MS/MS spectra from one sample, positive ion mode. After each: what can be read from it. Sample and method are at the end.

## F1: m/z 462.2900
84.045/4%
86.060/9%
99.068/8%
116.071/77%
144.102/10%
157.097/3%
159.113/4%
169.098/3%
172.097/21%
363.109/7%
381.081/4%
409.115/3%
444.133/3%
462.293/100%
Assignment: Small ions: 172.097 C8H14NO3+, 144.102 C7H14NO2+, 116.071 C5H10NO2+, 86.060 C4H8NO+. Observed at 96 s.

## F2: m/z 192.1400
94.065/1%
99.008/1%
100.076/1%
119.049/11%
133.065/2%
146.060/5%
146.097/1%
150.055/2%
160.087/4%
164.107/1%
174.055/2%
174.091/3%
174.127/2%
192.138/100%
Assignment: Tentatively DEET, CCN(CC)C(=O)c1cccc(C)c1 or a related isomer (C12H17NO, [M+H]+). Observed at 97 s.
Peaks: 94.065 C6H8N+; 100.076 C5H10NO+; 119.049 C8H7O+; 133.065 C9H9O+; 146.097 C10H12N+; 164.107 C10H14NO+; 174.127 C12H16N+; 192.138 precursor
Ranked candidates for C12H17NO [M+H]+: DEET, CCN(CC)C(=O)c1cccc(C)c1 (0.42); something else (0.58)

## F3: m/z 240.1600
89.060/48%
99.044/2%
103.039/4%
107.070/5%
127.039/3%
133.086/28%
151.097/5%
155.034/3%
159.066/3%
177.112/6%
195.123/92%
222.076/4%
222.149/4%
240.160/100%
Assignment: Best ion formula, uncertain: C13H22NO3+. This scan alone may not settle the call. Observed at 97 s.

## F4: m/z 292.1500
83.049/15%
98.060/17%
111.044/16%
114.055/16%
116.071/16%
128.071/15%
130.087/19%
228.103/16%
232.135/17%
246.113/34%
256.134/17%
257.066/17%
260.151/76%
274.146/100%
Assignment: Small ions: 130.087 C6H12NO2+, 128.071 C6H10NO2+, 116.071 C5H10NO2+, 114.055 C5H8NO2+, 111.044 C6H7O2+, 98.060 C5H8NO+, 83.049 C5H7O+. Observed at 98 s.

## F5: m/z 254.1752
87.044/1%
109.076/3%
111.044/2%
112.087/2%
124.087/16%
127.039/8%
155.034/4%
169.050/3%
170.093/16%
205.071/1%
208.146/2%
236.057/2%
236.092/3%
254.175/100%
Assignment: Best ion formula, uncertain: C14H24NO3+. This scan alone may not settle the call. Observed at 98 s.

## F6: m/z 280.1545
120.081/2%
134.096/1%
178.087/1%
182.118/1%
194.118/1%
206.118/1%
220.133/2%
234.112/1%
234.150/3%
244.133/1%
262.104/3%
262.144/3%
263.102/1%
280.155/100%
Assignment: Composition C15H22NO4+; not identified further. Observed at 100 s.
Peaks: 120.081 C8H10N+; 134.096 C9H12N+; 178.087 C10H12NO2+; 182.118 C10H16NO2+; 194.118 C11H16NO2+; 206.118 C12H16NO2+; 220.133 C13H18NO2+; 234.112 C13H16NO3+; 234.150 C14H20NO2+; 244.133 C15H18NO2+; 262.144 C15H20NO3+; 280.155 precursor

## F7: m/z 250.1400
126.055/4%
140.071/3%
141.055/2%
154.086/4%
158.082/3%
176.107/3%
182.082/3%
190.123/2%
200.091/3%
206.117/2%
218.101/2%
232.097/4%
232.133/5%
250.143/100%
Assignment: Small ions: 158.082 C7H12NO3+, 154.086 C8H12NO2+, 141.055 C7H9O3+, 140.071 C7H10NO2+, 126.055 C6H8NO2+. Observed at 101 s.

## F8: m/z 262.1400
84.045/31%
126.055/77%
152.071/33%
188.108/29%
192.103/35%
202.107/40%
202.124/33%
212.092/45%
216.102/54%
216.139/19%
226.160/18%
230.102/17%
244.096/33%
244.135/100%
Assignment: Small ions: 152.071 C8H10NO2+, 126.055 C6H8NO2+, 84.045 C4H6NO+. Observed at 102 s.

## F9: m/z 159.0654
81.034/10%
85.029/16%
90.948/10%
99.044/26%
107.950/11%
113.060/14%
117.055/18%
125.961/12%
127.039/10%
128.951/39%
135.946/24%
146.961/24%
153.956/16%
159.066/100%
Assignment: Composition C7H11O4+; not identified further. Possibly formed in the source. Observed at 103 s.

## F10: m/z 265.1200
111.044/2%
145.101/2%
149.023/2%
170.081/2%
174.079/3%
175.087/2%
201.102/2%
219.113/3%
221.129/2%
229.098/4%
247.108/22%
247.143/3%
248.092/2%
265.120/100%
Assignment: Mass differences fit NH3 to 248.092, H2O to 247.108, CO2 to 221.129. Small ions: 170.081 C8H12NO3+, 145.101 C11H13+, 111.044 C6H7O2+. Observed at 104 s.

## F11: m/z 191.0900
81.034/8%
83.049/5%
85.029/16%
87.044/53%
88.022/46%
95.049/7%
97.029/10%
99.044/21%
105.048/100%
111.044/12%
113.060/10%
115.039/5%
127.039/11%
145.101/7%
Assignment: Small ions: 145.101 C11H13+, 115.039 C5H7O3+, 113.060 C6H9O2+, 99.044 C5H7O2+, 87.044 C4H7O2+, 85.029 C4H5O2+, 83.049 C5H7O+. Observed at 105 s.

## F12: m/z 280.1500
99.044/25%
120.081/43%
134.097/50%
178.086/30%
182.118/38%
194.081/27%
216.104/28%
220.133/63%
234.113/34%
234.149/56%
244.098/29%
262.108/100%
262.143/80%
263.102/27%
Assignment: Small ions: 134.097 C9H12N+, 99.044 C5H7O2+. Observed at 107 s.

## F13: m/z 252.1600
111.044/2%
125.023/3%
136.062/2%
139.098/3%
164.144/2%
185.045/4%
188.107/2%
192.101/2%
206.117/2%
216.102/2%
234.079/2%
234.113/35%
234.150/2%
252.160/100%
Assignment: Best ion formula, uncertain: C14H22NO3+. Another ion of the same compound would help confirm this. Observed at 107 s.

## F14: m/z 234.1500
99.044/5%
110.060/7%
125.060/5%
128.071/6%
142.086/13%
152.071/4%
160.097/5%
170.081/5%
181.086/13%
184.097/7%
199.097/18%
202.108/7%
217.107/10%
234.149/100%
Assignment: Best ion formula, uncertain: C14H20NO2+. This scan alone may not settle the call. Observed at 108 s.
Peaks: 99.044 C5H7O2+; 110.060 C6H8NO+; 125.060 C7H9O2+; 128.071 C6H10NO2+; 142.086 C7H12NO2+; 152.071 C8H10NO2+; 234.149 precursor

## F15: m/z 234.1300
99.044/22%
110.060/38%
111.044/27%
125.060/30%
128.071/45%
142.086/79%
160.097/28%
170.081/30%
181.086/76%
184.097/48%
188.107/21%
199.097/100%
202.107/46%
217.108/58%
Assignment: No annotation. Observed at 110 s.

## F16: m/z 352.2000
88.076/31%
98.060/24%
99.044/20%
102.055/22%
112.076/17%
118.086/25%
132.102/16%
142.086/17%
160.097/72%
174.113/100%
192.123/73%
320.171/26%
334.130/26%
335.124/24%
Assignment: Small ions: 174.113 C8H16NO3+, 160.097 C7H14NO3+, 142.086 C7H12NO2+, 132.102 C6H14NO2+, 118.086 C5H12NO2+, 112.076 C6H10NO+, 102.055 C4H8NO2+, 99.044 C5H7O2+, 98.060 C5H8NO+, 88.076 C4H10NO+. Observed at 111 s.

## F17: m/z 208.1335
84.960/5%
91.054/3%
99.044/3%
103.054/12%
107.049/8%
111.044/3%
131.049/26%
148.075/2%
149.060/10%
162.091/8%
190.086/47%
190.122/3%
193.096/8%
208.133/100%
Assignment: Composition C12H18NO2+; not identified further. Observed at 111 s.
Peaks: 91.054 C7H7+; 99.044 C5H7O2+; 103.054 C8H7+; 107.049 C7H7O+; 111.044 C6H7O2+; 131.049 C9H7O+; 148.075 C9H10NO+; 149.060 C9H9O2+; 162.091 C10H12NO+; 208.133 precursor

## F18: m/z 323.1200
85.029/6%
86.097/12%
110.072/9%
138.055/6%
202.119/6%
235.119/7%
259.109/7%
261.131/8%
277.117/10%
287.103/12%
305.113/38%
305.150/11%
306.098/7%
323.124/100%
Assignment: Small ions: 138.055 C7H8NO2+, 110.072 C5H8N3+, 86.097 C5H12N+, 85.029 C4H5O2+. Observed at 113 s.

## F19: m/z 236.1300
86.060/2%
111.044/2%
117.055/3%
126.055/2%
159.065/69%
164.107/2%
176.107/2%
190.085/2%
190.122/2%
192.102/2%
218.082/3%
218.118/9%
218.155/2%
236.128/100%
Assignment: Ion C13H18NO3+, likely [M+H]+ of C13H17NO3; structure open. Observed at 114 s.

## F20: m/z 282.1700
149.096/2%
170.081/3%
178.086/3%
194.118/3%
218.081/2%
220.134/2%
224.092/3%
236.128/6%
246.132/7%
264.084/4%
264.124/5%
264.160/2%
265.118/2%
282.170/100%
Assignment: Ion C15H24NO4+, likely [M+H]+ of C15H23NO4; structure open. Observed at 115 s.
Peaks: 149.096 C10H13O+; 170.081 C8H12NO3+; 178.086 C10H12NO2+; 194.118 C11H16NO2+; 220.134 C13H18NO2+; 224.092 C11H14NO4+; 236.128 C13H18NO3+; 264.160 C15H22NO3+; 282.170 precursor

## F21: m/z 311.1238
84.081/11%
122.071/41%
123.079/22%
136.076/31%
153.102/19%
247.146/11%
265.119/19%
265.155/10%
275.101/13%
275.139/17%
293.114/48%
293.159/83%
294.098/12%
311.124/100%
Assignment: Best ion formula, uncertain: C14H19N2O6+. Observed at 115 s.

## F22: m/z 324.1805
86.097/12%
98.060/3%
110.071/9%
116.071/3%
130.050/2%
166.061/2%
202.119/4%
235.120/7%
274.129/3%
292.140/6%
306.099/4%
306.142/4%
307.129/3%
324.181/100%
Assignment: Best ion formula, uncertain: C17H26NO5+. Another ion of the same compound would help confirm this. Observed at 116 s.

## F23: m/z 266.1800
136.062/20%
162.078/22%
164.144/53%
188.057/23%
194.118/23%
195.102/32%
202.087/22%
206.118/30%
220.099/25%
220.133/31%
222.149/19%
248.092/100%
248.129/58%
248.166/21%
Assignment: Unassigned. Observed at 118 s.

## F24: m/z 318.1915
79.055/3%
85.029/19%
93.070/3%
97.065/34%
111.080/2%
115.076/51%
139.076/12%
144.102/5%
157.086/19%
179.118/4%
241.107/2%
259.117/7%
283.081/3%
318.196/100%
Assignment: Ranked ion formulas (unconfirmed): C15H28NO6+ 0.79. If C15H28NO6+: fragment formulas: 259.117 C12H19O6+, 241.107 C12H17O5+, 157.086 C8H13O3+, 144.102 C7H14NO2+, 139.076 C8H11O2+, 115.076 C6H11O2+, 111.080 C7H11O+, 97.065 C6H9O+, 93.070 C7H9+, 85.029 C4H5O2+, 79.055 C6H7+. Mass differences fit C3H9N to 259.117. Observed at 120 s.

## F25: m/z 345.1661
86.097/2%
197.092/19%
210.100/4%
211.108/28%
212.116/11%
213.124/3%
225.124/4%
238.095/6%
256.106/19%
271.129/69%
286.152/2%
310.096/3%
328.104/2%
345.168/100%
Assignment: Ion C15H25N2O7+, likely [M+H]+ of C15H24N2O7; structure open. Observed at 125 s.
Peaks: 197.092 C9H13N2O3+; 211.108 C10H15N2O3+; 212.116 C10H16N2O3+•; 213.124 C10H17N2O3+; 225.124 C11H17N2O3+; 256.106 C11H16N2O5+•; 271.129 C12H19N2O5+; 345.168 precursor

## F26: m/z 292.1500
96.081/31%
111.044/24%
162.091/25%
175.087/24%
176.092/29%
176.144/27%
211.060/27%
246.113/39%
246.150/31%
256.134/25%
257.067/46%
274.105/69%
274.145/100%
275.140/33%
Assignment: Likely calcium adduct ion: CaC11H28N2O2S+. Observed at 125 s.

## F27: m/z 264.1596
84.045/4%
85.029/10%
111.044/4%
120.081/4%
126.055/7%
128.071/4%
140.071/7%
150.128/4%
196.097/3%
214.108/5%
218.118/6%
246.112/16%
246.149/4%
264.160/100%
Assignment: Best ion formula, uncertain: C15H22NO3+. Observed at 126 s.
Peaks: 84.045 C4H6NO+; 85.029 C4H5O2+; 111.044 C6H7O2+; 120.081 C8H10N+; 126.055 C6H8NO2+; 128.071 C6H10NO2+; 140.071 C7H10NO2+; 150.128 C10H16N+; 196.097 C10H14NO3+; 218.118 C13H16NO2+; 246.149 C15H20NO2+; 264.160 precursor

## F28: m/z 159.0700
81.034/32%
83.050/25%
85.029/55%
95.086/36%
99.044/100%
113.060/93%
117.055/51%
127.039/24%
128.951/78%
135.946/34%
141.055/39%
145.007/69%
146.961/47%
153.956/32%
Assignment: Reads as inorganic or metal-containing ion. This scan alone may not settle the call. Observed at 127 s.

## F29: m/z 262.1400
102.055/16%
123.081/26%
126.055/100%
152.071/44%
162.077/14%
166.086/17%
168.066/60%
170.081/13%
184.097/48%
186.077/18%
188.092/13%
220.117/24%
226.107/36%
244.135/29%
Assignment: Small ions: 170.081 C8H12NO3+, 168.066 C8H10NO3+, 152.071 C8H10NO2+, 126.055 C6H8NO2+, 123.081 C8H11O+, 102.055 C4H8NO2+. Observed at 129 s.

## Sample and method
Source given for the study: environmental samples
MS platform: Q Exactive
Sample: material: reef seawater dissolved organic matter (PPL extract); extract: solid-phase extraction (PPL); setting: coral reef, Moorea
Title: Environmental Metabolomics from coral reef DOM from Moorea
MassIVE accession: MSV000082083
